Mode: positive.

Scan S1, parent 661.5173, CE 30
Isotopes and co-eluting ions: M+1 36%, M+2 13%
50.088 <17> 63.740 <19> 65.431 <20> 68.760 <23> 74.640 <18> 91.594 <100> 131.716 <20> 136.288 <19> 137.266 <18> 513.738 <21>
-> Ion formula C39H74KO5+; adduct and structure open. This ion alone may not settle the call. Some main peaks are unassigned, so the spectrum may be mixed. RT 2422 s.

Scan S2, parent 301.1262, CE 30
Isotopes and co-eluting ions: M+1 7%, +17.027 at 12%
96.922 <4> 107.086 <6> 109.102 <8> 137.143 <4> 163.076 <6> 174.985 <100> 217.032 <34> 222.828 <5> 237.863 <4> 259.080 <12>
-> Ranked ion formulas (unconfirmed): C18H21O2S+ (score 0.23, explains 62%); C12H22NaO7+ (score 0.20, explains 62%). Losses from the precursor: C3H6 to 259.080. RT 2443 s.

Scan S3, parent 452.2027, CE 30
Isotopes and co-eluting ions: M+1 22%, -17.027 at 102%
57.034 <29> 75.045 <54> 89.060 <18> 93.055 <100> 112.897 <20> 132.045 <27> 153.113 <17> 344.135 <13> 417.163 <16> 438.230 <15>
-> Likely formula C21H26N2O8 ([M+NH4]+, ion C21H30N3O8+). Likely class: Benzene and substituted derivatives. This scan alone may not settle the call. RT 2433 s.
Possible structures for C21H26N2O8 [M+NH4]+ (probability): O=C(Nc1ccc(Cc2ccc(NC(=O)OCC(O)CO)cc2)cc1)OCC(O)CO (in silico), p=0.17; O=C(Nc1ccc(Cc2ccc(NC(=O)OC(CO)CO)cc2)cc1)OC(CO)CO, p=0.05; none of these, p=0.78
Annotated peaks: 344.135 C15H22NO8+ (loss of C6H8N2); 132.045 C8H6NO+; 93.055 C3H9O3+; 89.060 C4H9O2+; 75.045 C3H7O2+; 57.034 C3H5O+

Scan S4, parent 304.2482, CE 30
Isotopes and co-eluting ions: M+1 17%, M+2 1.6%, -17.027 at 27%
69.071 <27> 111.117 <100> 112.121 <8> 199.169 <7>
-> Likely 2,2,4-Trimethyl-1,3-pentadienol diisobutyrate, CC(C)C(=O)OCC(C)(C)C(OC(=O)C(C)C)C(C)C (C16H30O4, [M+NH4]+). Likely class: Carboxylic acids and derivatives. RT 2434 s.
Possible structures for C16H30O4 [M+NH4]+ (probability): 2,2,4-Trimethyl-1,3-pentadienol diisobutyrate, CC(C)C(=O)OCC(C)(C)C(OC(=O)C(C)C)C(C)C, p=0.87; (3-butanoyloxy-2,2,4-trimethylpentyl) butanoate, CCCC(=O)OCC(C)(C)C(OC(=O)CCC)C(C)C, p=0.04; none of these, p=0.09
Annotated peaks: 199.169 C12H23O2+ (loss of C4H11NO2); 111.117 C8H15+ (loss of C8H19NO4); 69.071 C5H9+

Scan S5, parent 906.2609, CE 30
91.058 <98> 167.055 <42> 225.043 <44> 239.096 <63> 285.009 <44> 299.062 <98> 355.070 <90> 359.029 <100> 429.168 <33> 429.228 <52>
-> Reads as siloxane background ion. RT 2410 s.

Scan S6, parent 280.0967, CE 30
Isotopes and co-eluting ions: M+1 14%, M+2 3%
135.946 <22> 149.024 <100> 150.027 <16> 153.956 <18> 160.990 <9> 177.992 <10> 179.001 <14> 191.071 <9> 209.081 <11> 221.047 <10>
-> Ranked ion formulas (unconfirmed): C17H14NO3+ (score 0.49, explains 35%). RT 2441 s.

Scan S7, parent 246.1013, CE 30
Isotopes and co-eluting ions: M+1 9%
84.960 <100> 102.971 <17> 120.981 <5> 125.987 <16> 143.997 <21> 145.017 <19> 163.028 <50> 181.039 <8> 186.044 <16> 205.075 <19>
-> Likely calcium adduct ion: CaC9H20NO4+. RT 2414 s.

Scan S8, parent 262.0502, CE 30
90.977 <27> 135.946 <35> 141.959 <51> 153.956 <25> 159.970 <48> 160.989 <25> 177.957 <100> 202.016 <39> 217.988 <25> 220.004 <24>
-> Reads as inorganic or metal-containing ion. RT 2451 s.

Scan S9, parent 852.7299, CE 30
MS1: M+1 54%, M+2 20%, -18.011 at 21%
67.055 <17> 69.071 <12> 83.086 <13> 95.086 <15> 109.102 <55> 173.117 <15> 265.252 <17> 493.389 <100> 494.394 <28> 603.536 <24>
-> Best ion formula, uncertain: C51H98NO8+. RT 2410 s.
Annotated peaks: 603.536 C39H71O4+; 493.389 C30H53O5+; 265.252 C18H33O+; 173.117 C9H17O3+; 109.102 C8H13+; 95.086 C7H11+; 83.086 C6H11+; 69.071 C5H9+; 67.055 C5H7+

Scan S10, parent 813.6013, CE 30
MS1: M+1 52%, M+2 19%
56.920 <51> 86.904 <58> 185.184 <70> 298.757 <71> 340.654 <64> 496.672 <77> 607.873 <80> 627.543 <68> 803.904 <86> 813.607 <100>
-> Ion formula C48H86KO7+; adduct and structure open. This ion alone may not settle the call. Some main peaks are unassigned, so the spectrum may be mixed. RT 2414 s.

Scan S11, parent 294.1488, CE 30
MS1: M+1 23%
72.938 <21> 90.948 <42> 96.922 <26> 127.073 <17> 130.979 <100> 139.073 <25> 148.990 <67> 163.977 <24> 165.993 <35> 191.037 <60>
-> Likely iron adduct ion: FeC12H30O4+. RT 2438 s.

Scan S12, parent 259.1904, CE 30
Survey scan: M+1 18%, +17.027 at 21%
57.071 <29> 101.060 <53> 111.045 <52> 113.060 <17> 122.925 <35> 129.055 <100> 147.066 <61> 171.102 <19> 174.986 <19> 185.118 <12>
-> [M+H]+ of C14H26O4; best candidate, uncertain: dibutyladipate, CCCCOC(=O)CCCCC(=O)OCCCC. Likely class: Fatty Acyls. RT 2404 s.
Possible structures for C14H26O4 [M+H]+ (probability): dibutyladipate, CCCCOC(=O)CCCCC(=O)OCCCC, p=0.55; Diisobutyl adipate, CC(C)COC(=O)CCCCC(=O)OCC(C)C, p=0.19; none of these, p=0.26
Annotated peaks: 185.118 C10H17O3+ (loss of C4H10O); 171.102 C9H15O3+ (loss of C5H12O); 147.066 C6H11O4+ (loss of C8H16); 129.055 C6H9O3+ (loss of C8H18O); 113.060 C6H9O2+ (loss of C8H18O2); 111.045 C6H7O2+ (loss of C8H20O2); 101.060 C5H9O2+ (loss of C9H18O2); 57.071 C4H9+

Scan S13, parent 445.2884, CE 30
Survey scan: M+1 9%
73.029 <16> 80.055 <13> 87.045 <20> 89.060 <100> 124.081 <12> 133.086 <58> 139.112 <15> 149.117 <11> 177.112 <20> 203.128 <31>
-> Not annotated. RT 2453 s.

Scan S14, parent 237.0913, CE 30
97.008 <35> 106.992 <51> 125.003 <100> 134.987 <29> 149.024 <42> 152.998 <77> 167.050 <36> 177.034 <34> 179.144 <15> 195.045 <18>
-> Unassigned. The spectrum may be mixed. RT 2420 s.

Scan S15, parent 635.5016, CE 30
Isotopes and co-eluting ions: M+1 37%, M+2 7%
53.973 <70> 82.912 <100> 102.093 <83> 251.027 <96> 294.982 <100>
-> Ion formula C37H72KO5+; adduct and structure open. This ion alone may not settle the call. Some main peaks are unassigned, so the spectrum may be mixed. RT 2418 s.

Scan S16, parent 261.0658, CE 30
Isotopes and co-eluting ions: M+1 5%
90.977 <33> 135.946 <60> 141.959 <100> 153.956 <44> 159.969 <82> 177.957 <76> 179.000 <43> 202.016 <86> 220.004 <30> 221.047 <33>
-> Likely iron adduct ion: FeC9H19NO4+. RT 2451 s.

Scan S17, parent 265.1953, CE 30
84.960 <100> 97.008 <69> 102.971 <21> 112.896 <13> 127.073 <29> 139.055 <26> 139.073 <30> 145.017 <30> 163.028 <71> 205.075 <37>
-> Unassigned. The spectrum may be mixed. RT 2446 s.

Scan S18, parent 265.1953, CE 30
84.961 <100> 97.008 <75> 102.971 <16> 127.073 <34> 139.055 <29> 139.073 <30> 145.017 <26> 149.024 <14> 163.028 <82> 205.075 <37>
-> No confident match or formula. The spectrum may be mixed. RT 2426 s.

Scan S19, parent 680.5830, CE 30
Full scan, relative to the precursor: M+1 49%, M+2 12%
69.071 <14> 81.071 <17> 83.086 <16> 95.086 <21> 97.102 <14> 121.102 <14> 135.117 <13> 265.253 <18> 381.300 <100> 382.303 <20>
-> Likely formula C41H74O6 ([M+NH4]+, ion C41H78NO6+). Likely class: Glycerolipids. RT 2412 s.
Annotated peaks: 381.300 C23H41O4+; 265.253 C18H33O+; 135.117 C10H15+; 121.102 C9H13+; 97.102 C7H13+; 95.086 C7H11+; 83.086 C6H11+; 81.071 C6H9+; 69.071 C5H9+

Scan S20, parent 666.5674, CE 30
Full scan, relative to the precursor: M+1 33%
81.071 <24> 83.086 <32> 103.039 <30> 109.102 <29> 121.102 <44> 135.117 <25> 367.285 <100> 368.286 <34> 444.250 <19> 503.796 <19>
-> Likely formula C40H72O6 ([M+NH4]+, ion C40H76NO6+). RT 2405 s.
Possible structures for C40H72O6 [M+NH4]+ (probability): CCCCCCCCC=CCCCCCCCC(=O)OCC(COC=O)OC(=O)CCCCCCCC=CCCCCCCCC, p=0.26; CCCCCCCCC=CCCCCCCCC(=O)OCC(COC(=O)CCCCCCCC=CCCCCCCCC)OC=O, p=0.21; none of these, p=0.53
Annotated peaks: 367.285 C22H39O4+; 135.117 C10H15+; 121.102 C9H13+; 109.102 C8H13+; 103.039 C4H7O3+; 83.086 C6H11+; 81.071 C6H9+

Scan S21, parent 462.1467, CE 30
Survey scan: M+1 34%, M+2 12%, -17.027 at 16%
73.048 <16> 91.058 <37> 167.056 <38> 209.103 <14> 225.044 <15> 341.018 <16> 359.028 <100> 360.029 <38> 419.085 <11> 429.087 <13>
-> Reads as siloxane background ion. RT 2446 s.

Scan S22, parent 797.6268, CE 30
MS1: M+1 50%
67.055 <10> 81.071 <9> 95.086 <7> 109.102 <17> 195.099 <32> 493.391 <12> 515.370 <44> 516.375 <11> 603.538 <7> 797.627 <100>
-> Ion formula C48H86NaO7+; adduct and structure open. Likely class: Glycerolipids. RT 2406 s.
Annotated peaks: 797.627 precursor; 603.538 C39H71O4+ (loss of C9H15NaO3); 493.391 C30H53O5+; 195.099 C9H16NaO3+; 109.102 C8H13+; 95.086 C7H11+; 81.071 C6H9+; 67.055 C5H7+

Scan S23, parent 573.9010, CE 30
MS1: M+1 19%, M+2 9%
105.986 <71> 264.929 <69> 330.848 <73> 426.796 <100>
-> Reads as inorganic or metal-containing ion. RT 2431 s.

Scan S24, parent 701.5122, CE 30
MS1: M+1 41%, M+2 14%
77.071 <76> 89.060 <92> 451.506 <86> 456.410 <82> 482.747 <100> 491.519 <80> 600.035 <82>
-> Ion formula C41H74KO6+; adduct and structure open. This ion alone may not settle the call. RT 2412 s.

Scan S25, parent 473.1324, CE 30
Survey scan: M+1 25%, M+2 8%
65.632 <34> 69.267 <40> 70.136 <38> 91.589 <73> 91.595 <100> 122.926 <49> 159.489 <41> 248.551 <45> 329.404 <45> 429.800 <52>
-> Ion formula C21H26KN2O8+; adduct and structure open. This ion alone may not settle the call. Some main peaks are unassigned, so the spectrum may be mixed. RT 2432 s.

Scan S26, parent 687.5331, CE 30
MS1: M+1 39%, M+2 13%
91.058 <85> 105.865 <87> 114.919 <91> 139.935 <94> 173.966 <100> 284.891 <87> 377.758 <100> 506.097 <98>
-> Ion formula C41H76KO5+; adduct and structure open. This ion alone may not settle the call. Some main peaks are unassigned, so the spectrum may be mixed. RT 2451 s.

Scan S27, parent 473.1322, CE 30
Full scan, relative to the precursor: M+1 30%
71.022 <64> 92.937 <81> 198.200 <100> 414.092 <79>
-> Ion formula C21H26KN2O8+; adduct and structure open. This ion alone may not settle the call. Some main peaks are unassigned, so the spectrum may be mixed. RT 2416 s.

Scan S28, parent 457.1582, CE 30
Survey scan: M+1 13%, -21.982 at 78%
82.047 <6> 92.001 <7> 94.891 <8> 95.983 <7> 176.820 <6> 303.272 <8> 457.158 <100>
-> Ion formula C21H26N2NaO8+; adduct and structure open. This ion alone may not settle the call. RT 2406 s.

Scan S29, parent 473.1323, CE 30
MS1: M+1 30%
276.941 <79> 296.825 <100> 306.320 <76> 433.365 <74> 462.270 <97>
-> Ion formula C21H26KN2O8+; adduct and structure open. This ion alone may not settle the call. Some main peaks are unassigned, so the spectrum may be mixed. RT 2449 s.

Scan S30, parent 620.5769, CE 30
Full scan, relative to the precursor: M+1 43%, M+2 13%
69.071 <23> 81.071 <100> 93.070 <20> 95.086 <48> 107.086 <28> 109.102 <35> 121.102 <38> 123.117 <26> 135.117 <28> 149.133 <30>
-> Best ion formula, uncertain: C43H74NO+. RT 2404 s.
Annotated peaks: 149.133 C11H17+; 135.117 C10H15+; 123.117 C9H15+; 121.102 C9H13+; 109.102 C8H13+; 107.086 C8H11+; 95.086 C7H11+; 93.070 C7H9+; 81.071 C6H9+; 69.071 C5H9+

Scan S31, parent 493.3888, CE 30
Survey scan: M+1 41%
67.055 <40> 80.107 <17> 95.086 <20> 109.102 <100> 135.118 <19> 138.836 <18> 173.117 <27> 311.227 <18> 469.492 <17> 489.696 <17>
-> Best ion formula, uncertain: C30H53O5+. RT 2407 s.
Possible structures for C30H52O5 [M+H]+ (probability): Teurilene, CC(C)=CCCC(C)(O)C1CCC(C)(C2CCC(C3(C)CCC(C(C)(O)CCC=C(C)C)O3)O2)O1, p=0.29; CC(CCC(O)C(C)(C)O)C1C(O)CC2(C)C3CC(O)C4C(C)(C)C(O)CCC45CC35CCC12C, p=0.10; CC(C)=CCCC(C)(O)C1CCC2(C)C1C(O)CC1C3(C)CCC(O)C(C)(C)C3C(O)C(O)C12C, p=0.06; none of these, p=0.55
Annotated peaks: 173.117 C9H17O3+; 135.118 C10H15+; 109.102 C8H13+; 95.086 C7H11+; 67.055 C5H7+

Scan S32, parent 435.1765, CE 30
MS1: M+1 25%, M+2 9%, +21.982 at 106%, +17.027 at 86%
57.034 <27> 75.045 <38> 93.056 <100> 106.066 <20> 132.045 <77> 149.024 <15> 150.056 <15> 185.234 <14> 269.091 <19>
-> Best ion formula, uncertain: C21H27N2O8+. RT 2431 s.
Possible structures for C21H26N2O8 [M+H]+ (probability): O=C(Nc1ccc(Cc2ccc(NC(=O)OCC(O)CO)cc2)cc1)OCC(O)CO (in silico), p=0.18; none of these, p=0.82
Annotated peaks: 150.056 C8H8NO2+; 149.024 C8H5O3+; 132.045 C8H6NO+; 106.066 C7H8N+; 93.056 C3H9O3+; 75.045 C3H7O2+; 57.034 C3H5O+

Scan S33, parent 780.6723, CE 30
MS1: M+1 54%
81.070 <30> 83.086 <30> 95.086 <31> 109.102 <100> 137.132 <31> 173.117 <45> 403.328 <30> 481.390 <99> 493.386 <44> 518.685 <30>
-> Best ion formula, uncertain: C47H90NO7+. RT 2436 s.
Annotated peaks: 481.390 C29H53O5+; 173.117 C9H17O3+; 137.132 C10H17+; 109.102 C8H13+; 95.086 C7H11+; 83.086 C6H11+; 81.070 C6H9+

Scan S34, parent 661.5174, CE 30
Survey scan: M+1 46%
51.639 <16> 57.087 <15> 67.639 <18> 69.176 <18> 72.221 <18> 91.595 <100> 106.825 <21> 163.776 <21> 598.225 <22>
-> Ion formula C39H74KO5+; adduct and structure open. This ion alone may not settle the call. Some main peaks are unassigned, so the spectrum may be mixed. RT 2440 s.

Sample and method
Source given for the study: Reticulitermes speratus
Mass spectrometer: Q Exactive
Run details: tissue: Worker midgut content; isolate: WMC_MT548; organism: Reticulitermes speratus
